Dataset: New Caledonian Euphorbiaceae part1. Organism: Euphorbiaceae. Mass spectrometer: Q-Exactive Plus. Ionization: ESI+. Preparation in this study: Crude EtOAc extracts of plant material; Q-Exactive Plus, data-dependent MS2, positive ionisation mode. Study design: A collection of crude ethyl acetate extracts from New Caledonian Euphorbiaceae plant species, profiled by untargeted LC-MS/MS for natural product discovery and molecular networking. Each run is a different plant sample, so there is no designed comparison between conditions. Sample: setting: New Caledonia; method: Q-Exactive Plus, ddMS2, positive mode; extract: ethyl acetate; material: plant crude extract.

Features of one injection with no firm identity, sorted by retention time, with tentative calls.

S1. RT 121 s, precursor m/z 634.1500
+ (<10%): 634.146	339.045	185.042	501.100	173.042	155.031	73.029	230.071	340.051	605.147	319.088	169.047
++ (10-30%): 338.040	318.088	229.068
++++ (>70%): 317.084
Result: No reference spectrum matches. Formula: undetermined.

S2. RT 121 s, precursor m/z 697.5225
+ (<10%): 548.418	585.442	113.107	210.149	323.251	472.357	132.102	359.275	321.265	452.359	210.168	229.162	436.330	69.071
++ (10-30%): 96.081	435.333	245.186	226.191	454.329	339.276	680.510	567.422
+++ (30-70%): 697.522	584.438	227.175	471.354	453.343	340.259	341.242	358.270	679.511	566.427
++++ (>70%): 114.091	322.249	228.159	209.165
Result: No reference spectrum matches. Formula: undetermined. Fragments with one fitting formula: 132.102 C6H14NO2+, 114.091 C6H12NO+, 113.107 C6H13N2+, 96.081 C6H10N+.

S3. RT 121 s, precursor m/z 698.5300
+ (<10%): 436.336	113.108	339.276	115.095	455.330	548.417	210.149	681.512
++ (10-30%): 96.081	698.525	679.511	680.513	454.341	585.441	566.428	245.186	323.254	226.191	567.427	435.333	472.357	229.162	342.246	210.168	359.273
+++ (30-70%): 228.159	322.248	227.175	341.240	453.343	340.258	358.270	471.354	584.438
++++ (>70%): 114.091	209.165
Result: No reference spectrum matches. Formula: undetermined. Fragments with one fitting formula: 114.091 C6H12NO+, 113.108 C6H13N2+, 96.081 C6H10N+.

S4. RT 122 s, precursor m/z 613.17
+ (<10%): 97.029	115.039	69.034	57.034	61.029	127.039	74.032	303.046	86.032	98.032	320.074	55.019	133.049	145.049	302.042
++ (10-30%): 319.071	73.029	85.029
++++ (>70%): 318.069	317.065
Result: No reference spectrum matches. Formula: undetermined. Fragments with one fitting formula: 97.029 C5H5O2+, 85.029 C4H5O2+, 73.029 C3H5O2+.

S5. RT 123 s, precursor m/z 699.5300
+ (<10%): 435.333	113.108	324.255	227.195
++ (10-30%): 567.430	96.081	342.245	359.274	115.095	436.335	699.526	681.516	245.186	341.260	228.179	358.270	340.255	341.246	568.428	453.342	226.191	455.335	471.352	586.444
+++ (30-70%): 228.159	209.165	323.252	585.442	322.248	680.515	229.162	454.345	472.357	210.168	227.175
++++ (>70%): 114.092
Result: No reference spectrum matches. Formula: undetermined. Fragments with one fitting formula: 114.092 C6H12NO+, 113.108 C6H13N2+, 96.081 C6H10N+.

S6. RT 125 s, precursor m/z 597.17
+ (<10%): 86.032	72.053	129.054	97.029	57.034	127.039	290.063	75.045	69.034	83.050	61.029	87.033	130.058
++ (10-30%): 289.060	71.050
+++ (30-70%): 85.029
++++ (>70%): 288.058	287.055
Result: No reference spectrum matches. Formula: undetermined. Fragments with one fitting formula: 85.029 C4H5O2+, 71.050 C4H7O+.

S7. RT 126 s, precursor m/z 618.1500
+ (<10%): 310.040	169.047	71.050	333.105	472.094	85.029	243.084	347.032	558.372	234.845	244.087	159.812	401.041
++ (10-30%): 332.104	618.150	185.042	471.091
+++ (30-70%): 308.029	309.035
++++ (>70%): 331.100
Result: [M+Na]+ of C27H30O15; probably kaempferol-3-O-rutinoside, CC1OC(OCC2OC(Oc3c(-c4ccc(O)cc4)oc4cc(O)cc(O)c4c3=O)C(O)C(O)C2O)C(O)C(O)C1O or a near isomer. What was isolated is the M+1 isotope of that ion.

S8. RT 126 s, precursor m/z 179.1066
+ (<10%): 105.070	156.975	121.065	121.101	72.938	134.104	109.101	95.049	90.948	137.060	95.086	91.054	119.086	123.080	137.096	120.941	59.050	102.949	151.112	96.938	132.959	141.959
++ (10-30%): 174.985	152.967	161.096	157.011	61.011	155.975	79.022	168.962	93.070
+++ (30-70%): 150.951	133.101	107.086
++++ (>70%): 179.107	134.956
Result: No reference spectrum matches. Formula: undetermined. Fragments with one fitting formula: 121.065 C8H9O+, 107.086 C8H11+, 105.070 C8H9+, 93.070 C7H9+.
